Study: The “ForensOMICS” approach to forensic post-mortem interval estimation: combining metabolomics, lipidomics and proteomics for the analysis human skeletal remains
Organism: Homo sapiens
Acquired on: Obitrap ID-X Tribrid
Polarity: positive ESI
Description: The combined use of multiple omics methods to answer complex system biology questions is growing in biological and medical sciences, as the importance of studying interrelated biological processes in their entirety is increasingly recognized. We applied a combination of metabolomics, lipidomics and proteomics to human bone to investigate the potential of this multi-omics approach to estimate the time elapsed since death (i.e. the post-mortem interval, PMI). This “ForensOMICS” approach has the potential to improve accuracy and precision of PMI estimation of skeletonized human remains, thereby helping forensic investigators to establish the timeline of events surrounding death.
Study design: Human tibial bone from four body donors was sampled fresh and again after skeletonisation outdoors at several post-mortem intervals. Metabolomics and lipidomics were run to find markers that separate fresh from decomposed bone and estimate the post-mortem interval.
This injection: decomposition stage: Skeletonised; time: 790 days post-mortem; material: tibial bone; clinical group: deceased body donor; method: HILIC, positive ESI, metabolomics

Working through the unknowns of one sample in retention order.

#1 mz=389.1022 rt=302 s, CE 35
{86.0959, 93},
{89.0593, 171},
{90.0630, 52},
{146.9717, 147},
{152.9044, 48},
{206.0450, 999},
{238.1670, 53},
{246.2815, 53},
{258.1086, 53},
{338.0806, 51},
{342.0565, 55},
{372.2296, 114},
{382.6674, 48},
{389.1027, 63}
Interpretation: Likely choline sulfate, C[N+](C)(C)CCOS(=O)(=O)[O-] (C5H13NO4S, [2M+Na]+). Class: Organic sulfuric acids and derivatives. Another ion of the same compound would help confirm this.
Fragment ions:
- 389.1027 precursor
- 206.0450 C5H13NNaO4S+
- 89.0593 C4H9O2+
- 86.0959 C5H12N+

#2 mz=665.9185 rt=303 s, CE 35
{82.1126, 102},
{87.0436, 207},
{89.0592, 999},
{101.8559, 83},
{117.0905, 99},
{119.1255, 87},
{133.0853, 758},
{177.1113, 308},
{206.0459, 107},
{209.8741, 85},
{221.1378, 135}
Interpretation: Unknown. The spectrum may be mixed.

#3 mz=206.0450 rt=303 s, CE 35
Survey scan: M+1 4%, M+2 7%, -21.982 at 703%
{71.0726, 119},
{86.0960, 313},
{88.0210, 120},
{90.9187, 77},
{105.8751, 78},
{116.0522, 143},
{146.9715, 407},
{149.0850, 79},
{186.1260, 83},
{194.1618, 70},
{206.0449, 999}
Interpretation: Likely choline sulfate, C[N+](C)(C)CCOS(=O)(=O)[O-] (C5H13NO4S, [M+Na]+). Class: Organic sulfuric acids and derivatives. A better scan would help confirm this.
Structure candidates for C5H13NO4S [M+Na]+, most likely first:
- choline sulfate, C[N+](C)(C)CCOS(=O)(=O)[O-] 75%
- not listed 25%
Fragment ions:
- 206.0449 precursor
- 146.9715 C2H4NaO4S+ loss of C3H9N
- 88.0210 C3H6NS+
- 86.0960 C5H12N+
